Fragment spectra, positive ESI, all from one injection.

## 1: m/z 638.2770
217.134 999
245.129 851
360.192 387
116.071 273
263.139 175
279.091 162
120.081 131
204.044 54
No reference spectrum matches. Candidate ion formulas, none certain: C26H44N3O15+, score 0.33. Low-mass fragments fit 120.081 C8H10N+, 116.071 C5H10NO2+. Eluted at 123 s.

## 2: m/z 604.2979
169.134 999 C9H17N2O+
489.234 921 C24H33N4O7+
136.076 918 C8H10NO+
227.103 880 C10H15N2O4+
261.123 843 C14H17N2O3+
233.129 794 C13H17N2O2+
197.128 753 C10H17N2O2+
604.298 703 C29H42N5O9+ (precursor)
326.171 590 C15H24N3O5+
116.071 475 C5H10NO2+
360.192 349 C19H26N3O4+
342.181 223 C19H24N3O3+
461.240 193 C23H33N4O6+
229.118 159 C10H17N2O4+
441.235 155 C20H33N4O7+
201.123 93 C9H17N2O3+
209.092 83 C10H13N2O3+
245.113 78 C10H17N2O5+
314.186 71 C18H24N3O2+
293.113 62 C14H17N2O5+
98.060 61 C5H8NO+
84.045 46 C4H6NO+
[M+H]+ of C29H41N5O9; probably beta-casochemotide-1, CC(C)C(NC(=O)C1CCCN1C(=O)C(N)Cc1ccc(O)cc1)C(=O)NC(CCC(=O)O)C(=O)N1CCCC1C(=O)O or a near isomer. Class: Polypeptides. Confidence 0.79. Eluted at 124 s.
Structure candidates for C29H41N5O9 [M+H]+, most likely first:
beta-casochemotide-1, CC(C)C(NC(=O)C1CCCN1C(=O)C(N)Cc1ccc(O)cc1)C(=O)NC(CCC(=O)O)C(=O)N1CCCC1C(=O)O: 0.79
not listed: 0.21

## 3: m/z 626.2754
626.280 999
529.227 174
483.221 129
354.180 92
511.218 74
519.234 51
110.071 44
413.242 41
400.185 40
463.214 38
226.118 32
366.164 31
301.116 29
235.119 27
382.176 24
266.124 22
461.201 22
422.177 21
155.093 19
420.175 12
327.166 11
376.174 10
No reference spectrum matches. No formula scored well. Low-mass fragments fit 155.093 C6H11N4O+, 110.071 C5H8N3+. Eluted at 124 s.

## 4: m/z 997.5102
474.210 999
191.082 914 C10H11N2O2+
110.071 902 C5H8N3+
363.178 822
346.151 663 C16H20N5O4+
314.171 524 C14H24N3O5+
155.093 492 C6H11N4O+
684.348 489
266.125 465 C11H16N5O3+
217.119 431 C9H17N2O4+
997.510 311 C46H69N12O13+ (precursor)
446.215 253 C20H28N7O5+
656.350 161
181.097 92 C9H13N2O2+
249.099 91 C11H13N4O3+
571.263 89
300.145 81
156.077 67 C6H10N3O2+
318.155 67 C14H24NO7+
238.131 55 C10H16N5O2+
328.143 50
183.150 43 C10H19N2O+
Likely formula C46H68N12O13 ([M+H]+, ion C46H69N12O13+). Confidence 0.72. Eluted at 124 s.

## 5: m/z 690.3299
217.082 999
229.118 416 C10H17N2O4+
86.097 409 C5H12N+
189.087 366 C7H13N2O4+
316.151 352
294.143 320
171.077 310 C7H11N2O3+
246.145 299 C10H20N3O4+
84.081 273 C5H10N+
187.108 265 C8H15N2O3+
84.045 257 C4H6NO+
132.102 205 C6H14NO2+
147.076 197 C5H11N2O3+
229.155 185 C11H21N2O3+
357.215 184
445.193 111
201.124 100 C9H17N2O3+
340.149 94
104.053 92
183.150 87 C10H19N2O+
212.092 84
560.216 82
Best ion formula, uncertain: C28H48N7O13+. Confidence 0.59. Eluted at 124 s.

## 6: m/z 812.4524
528.303 999
312.191 935 C15H26N3O4+
217.118 836 C9H17N2O4+
183.149 755 C10H19N2O+
211.144 595 C11H19N2O2+
285.155 529
318.166 440
186.087 415 C7H12N3O3+
158.093 276 C6H12N3O2+
294.181 239 C15H24N3O3+
199.106 190 C7H13N5O2+•
215.139 180 C10H19N2O3+
596.340 179
268.131 138 C13H14N7+
226.118 133 C10H16N3O3+
268.165 125 C13H22N3O3+
257.161 103 C11H21N4O3+
86.097 100 C5H12N+
267.145 92
171.113 87 C8H15N2O2+
Likely formula C36H61N9O12 ([M+H]+, ion C36H62N9O12+). Class: Polypeptides. Confidence 0.83. Eluted at 126 s.

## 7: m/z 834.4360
834.433 999 C36H61N9NaO12+ (precursor)
772.430 132
489.280 115
817.407 56 C36H58N8NaO12+
110.072 47 C5H8N3+
518.888 42
288.294 39
689.353 37
590.328 37
728.405 35
268.778 33
249.262 31
201.836 30
Likely formula C36H61N9O12 ([M+Na]+, ion C36H61N9NaO12+). This ion alone may not settle the call. Confidence 0.73. Eluted at 126 s.

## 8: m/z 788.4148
788.415 999 C33H58N9O13+ (precursor)
241.129 446 C10H17N4O3+
112.087 157 C5H10N3+
269.124 150 C11H17N4O4+
675.329 86 C27H47N8O12+
86.097 78 C5H12N+
227.102 72 C10H15N2O4+
771.388 57 C33H55N8O13+
215.139 55 C10H19N2O3+
226.119 54 C10H16N3O3+
199.107 54 C9H15N2O3+
243.134 52
140.081 50 C6H10N3O+
157.108 49 C6H13N4O+
286.150 44 C10H24NO8+
658.303 41 C27H44N7O12+
115.087 37 C5H11N2O+
102.055 35 C4H8NO2+
84.045 34 C4H6NO+
483.260 31 C25H39O9+
252.099 28
132.102 27 C6H14NO2+
Likely formula C33H57N9O13 ([M+H]+, ion C33H58N9O13+). Confidence 0.85. Eluted at 128 s.
Structure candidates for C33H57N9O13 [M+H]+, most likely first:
CC(C)CC(NC(=O)C(CCC(=O)O)NC(=O)C(CCC(=O)O)NC(=O)C(CC(C)C)NC(=O)C(CCC(=O)O)NC(=O)C(N)CCCN=C(N)N)C(=O)O: 0.19
not listed: 0.81

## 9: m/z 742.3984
284.124 999 C12H18N3O5+
742.399 618 C33H56N7O12+ (precursor)
155.081 582 C7H11N2O2+
383.192 433
397.208 428
496.276 303
169.133 215 C9H17N2O+
468.279 203 C17H38N7O8+
369.215 176
256.129 166 C11H18N3O4+
86.097 153 C5H12N+
254.150 130 C12H20N3O3+
355.198 119 C16H27N4O5+
197.129 118 C10H17N2O2+
595.342 104
382.175 62 C21H24N3O4+
300.156 49
148.060 48 C5H10NO4+
643.329 48 C28H47N6O11+
185.165 41 C10H21N2O+
102.055 40 C4H8NO2+
[M+H]+ of C33H55N7O12; a weak lead is CCC(C)C(NC(=O)C(CCC(=O)O)NC(=O)CNC(=O)C1CCCN1C(=O)C(N)C(C)C)C(=O)NC(C(=O)NC(CCC(=O)O)C(=O)O)C(C)C or something close to it. Confidence 0.55. Eluted at 128 s.
Structure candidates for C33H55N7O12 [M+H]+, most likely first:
CCC(C)C(NC(=O)C(CCC(=O)O)NC(=O)CNC(=O)C1CCCN1C(=O)C(N)C(C)C)C(=O)NC(C(=O)NC(CCC(=O)O)C(=O)O)C(C)C: 0.55
CC(C)CC(NC(=O)C(CCC(=O)O)NC(=O)CNC(=O)C1CCCN1C(=O)C(N)C(C)C)C(=O)NC(C(=O)NC(CCC(=O)O)C(=O)O)C(C)C (in silico): 0.03
not listed: 0.42

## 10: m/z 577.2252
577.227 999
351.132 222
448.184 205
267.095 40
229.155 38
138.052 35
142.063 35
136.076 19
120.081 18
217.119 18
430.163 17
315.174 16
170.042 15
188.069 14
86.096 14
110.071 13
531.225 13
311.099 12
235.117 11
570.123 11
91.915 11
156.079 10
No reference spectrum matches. No formula scored well. Losses from the precursor: C5H7NO3 to 448.184. Low-mass fragments fit 136.076 C8H10NO+, 120.081 C8H10N+, 110.071 C5H8N3+, 86.096 C5H12N+. Eluted at 128 s.

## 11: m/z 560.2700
245.113 999 C10H17N2O5+
169.097 323 C8H13N2O2+
141.102 313 C7H13N2O+
120.081 291 C8H10N+
560.271 158 C27H38N5O8+ (precursor)
392.182 132 C19H26N3O6+
316.165 94 C17H22N3O3+
217.134 74 C13H17N2O+
[M+H]+ of C27H37N5O8; probably CC(N)C(=O)N1CCCC1C(=O)NC(Cc1ccccc1)C(=O)N1CCCC1C(=O)NC(CCC(=O)O)C(=O)O or a near isomer. Class: Polypeptides. Confidence 0.77. Eluted at 129 s.
Structure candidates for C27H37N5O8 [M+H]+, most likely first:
CC(N)C(=O)N1CCCC1C(=O)NC(Cc1ccccc1)C(=O)N1CCCC1C(=O)NC(CCC(=O)O)C(=O)O: 0.77
not listed: 0.23

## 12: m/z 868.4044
324.155 999 C15H22N3O5+
227.103 590 C10H15N2O4+
195.113 562 C10H15N2O2+
296.124 500 C13H18N3O5+
522.220 485 C23H32N5O9+
670.341 371
296.160 331 C14H22N3O4+
437.240 278
409.245 205
278.115 195 C14H12N7+
86.097 163 C5H12N+
102.055 162 C4H8NO2+
551.281 157
199.108 151 C9H15N2O3+
216.098 144 C8H14N3O4+
635.305 101
340.185 101 C14H24N6O4+•
393.178 100
126.055 64 C6H8NO2+
250.119 58 C12H16N3O3+
167.118 57 C9H15N2O+
197.128 57 C10H17N2O2+
Likely formula C37H57N9O15 ([M+H]+, ion C37H58N9O15+). Confidence 0.81. Eluted at 129 s.

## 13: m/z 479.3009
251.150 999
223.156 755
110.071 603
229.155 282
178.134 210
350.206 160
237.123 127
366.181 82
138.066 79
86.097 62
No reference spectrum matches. No formula scored well. Low-mass fragments fit 138.066 C6H8N3O+, 110.071 C5H8N3+, 86.097 C5H12N+. Eluted at 130 s.

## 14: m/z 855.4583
284.124 999 C12H18N3O5+
155.081 514 C7H11N2O2+
397.208 375
642.341 317 C23H48N9O12+
625.315 188 C23H45N8O12+
369.214 187
256.130 158
86.097 107 C5H12N+
186.124 99 C8H16N3O2+
197.130 58
496.278 57
243.135 55 C12H15N6+
127.087 46 C6H11N2O+
468.286 44
213.162 42
610.324 42
Likely formula C37H62N10O13 ([M+H]+, ion C37H63N10O13+). Confidence 0.80. Eluted at 130 s.

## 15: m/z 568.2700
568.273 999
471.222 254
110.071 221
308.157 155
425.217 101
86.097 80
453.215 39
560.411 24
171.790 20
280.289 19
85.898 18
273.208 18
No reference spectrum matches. No formula scored well. Low-mass fragments fit 110.071 C5H8N3+, 86.097 C5H12N+. Eluted at 131 s.

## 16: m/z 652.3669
244.129 999 C10H18N3O4+
147.076 273 C5H11N2O3+
169.133 258 C9H17N2O+
213.160 133 C11H21N2O2+
197.128 117 C10H17N2O2+
314.170 107 C14H24N3O5+
185.165 102 C10H21N2O+
440.250 102 C20H34N5O6+
310.212 92 C16H28N3O3+
227.103 69 C10H15N2O4+
217.118 60 C9H17N2O4+
86.096 60 C5H12N+
130.050 52 C5H8NO3+
Likely formula C30H49N7O9 ([M+H]+, ion C30H50N7O9+). Confidence 0.90. Eluted at 131 s.

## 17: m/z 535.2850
535.284 999 C23H40N6NaO7+ (precursor)
422.201 502 C17H29N5NaO6+
279.143 137
325.150 87
86.096 81 C5H12N+
405.174 55 C17H26N4NaO6+
84.044 46 C4H6NO+
178.206 45
253.776 38
398.027 36
198.115 35
93.888 32
Likely formula C23H40N6O7 ([M+Na]+, ion C23H40N6NaO7+). A better scan would help confirm this. Confidence 0.78. Eluted at 131 s.

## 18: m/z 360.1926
217.134 999 C13H17N2O+
229.155 463 C11H21N2O3+
245.128 439 C14H17N2O2+
116.071 340 C5H10NO2+
120.081 217 C8H10N+
86.096 176 C5H12N+
104.053 155
263.139 133 C14H19N2O3+
360.194 114 C19H26N3O4+ (precursor)
201.105 58
201.123 46 C9H17N2O3+
[M+H]+ of C19H25N3O4; probably Pro-Phe-Pro, O=C(NC(Cc1ccccc1)C(=O)N1CCCC1C(=O)O)C1CCCN1 or a near isomer. Class: Polypeptides. Confidence 0.75. Eluted at 132 s.
Structure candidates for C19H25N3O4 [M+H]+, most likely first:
Pro-Phe-Pro, O=C(NC(Cc1ccccc1)C(=O)N1CCCC1C(=O)O)C1CCCN1: 0.75
Phe-Pro-Pro, NC(Cc1ccccc1)C(=O)N1CCCC1C(=O)N1CCCC1C(=O)O: 0.08
not listed: 0.17

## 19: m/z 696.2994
288.093 999
510.235 953
403.268 877
581.273 609
676.364 340
440.225 332
597.258 298
625.266 274 C27H41N6O9S+
679.346 269
336.170 248
270.083 236
381.192 188
465.216 187
464.230 187
678.352 186
457.497 177
169.133 162 C9H17N2O+
319.148 161
408.763 152
237.174 138 C9H25N4OS+
122.124 132
Likely formula C28H47N7O10S ([M+Na]+, ion C28H47N7NaO10S+). A better scan would help confirm this. Confidence 0.74. Eluted at 132 s.

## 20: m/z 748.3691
244.165 999 C11H22N3O3+
748.370 540 C35H54N7O9S+ (precursor)
217.134 440 C13H17N2O+
129.102 335 C6H13N2O+
147.113 280 C6H15N2O2+
226.155 267 C11H20N3O2+
233.095 255
261.090 231
185.092 224 C8H13N2O3+
84.081 222 C5H10N+
488.286 216
245.128 149 C14H17N2O2+
167.082 124 C8H11N2O2+
730.358 109 C35H52N7O8S+
130.086 91 C6H12NO2+
116.071 87 C5H10NO2+
101.107 66 C5H13N2+
391.235 54 C20H31N4O4+
120.081 54 C8H10N+
209.129 51 C11H17N2O2+
243.080 48
340.133 47
[M+H]+ of C35H53N7O9S; probably CSCCC(NC(=O)C(N)CCC(=O)O)C(=O)N1CCCC1C(=O)NC(Cc1ccccc1)C(=O)N1CCCC1C(=O)NC(CCCCN)C(=O)O or a near isomer. Class: Polypeptides. Confidence 0.78. Eluted at 132 s.
Structure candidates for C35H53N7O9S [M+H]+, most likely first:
CSCCC(NC(=O)C(N)CCC(=O)O)C(=O)N1CCCC1C(=O)NC(Cc1ccccc1)C(=O)N1CCCC1C(=O)NC(CCCCN)C(=O)O: 0.78
not listed: 0.22

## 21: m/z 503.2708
243.134 999 C11H19N2O4+
86.097 671 C5H12N+
215.139 395 C10H19N2O3+
132.102 236 C6H14NO2+
197.128 234 C10H17N2O2+
372.177 121 C16H26N3O7+
84.044 118 C4H6NO+
102.055 118 C4H8NO2+
261.144 103 C11H21N2O5+
241.081 50 C10H13N2O5+
[M+H]+ of C22H38N4O9; a weak lead is CC(C)CC(N)C(=O)NC(CCC(=O)O)C(=O)NC(CCC(=O)O)C(=O)NC(CC(C)C)C(=O)O or something close to it. Class: Polypeptides. Confidence 0.52. Eluted at 132 s.
Structure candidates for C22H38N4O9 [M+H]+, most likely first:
CC(C)CC(N)C(=O)NC(CCC(=O)O)C(=O)NC(CCC(=O)O)C(=O)NC(CC(C)C)C(=O)O: 0.34
not listed: 0.66

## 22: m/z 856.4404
284.124 999 C12H18N3O5+
155.082 575 C7H11N2O2+
643.330 505 C28H47N6O11+
397.208 343
369.213 220 C17H29N4O5+
186.124 154 C8H16N3O2+
256.129 138 C11H18N3O4+
496.277 130
127.087 97 C6H11N2O+
86.097 88 C5H12N+
197.128 73 C10H17N2O2+
300.156 68 C13H22N3O5+
102.055 52 C4H8NO2+
243.134 51 C11H19N2O4+
468.282 48
610.323 47 C31H48NO11+
247.129 46 C10H19N2O5+
185.164 42 C10H21N2O+
Likely formula C37H61N9O14 ([M+H]+, ion C37H62N9O14+). Class: Carboxylic acids and derivatives. Confidence 0.81. Eluted at 133 s.

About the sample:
Organism or sample type: Bacillus subtilis
Instrument: Q Exactive
Preparation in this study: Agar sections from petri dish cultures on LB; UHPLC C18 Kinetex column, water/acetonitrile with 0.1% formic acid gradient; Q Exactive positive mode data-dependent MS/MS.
This injection: medium: LB agar; time: 24 h; genotype: wild type
Title: Pseud Bac timecourse 2
MassIVE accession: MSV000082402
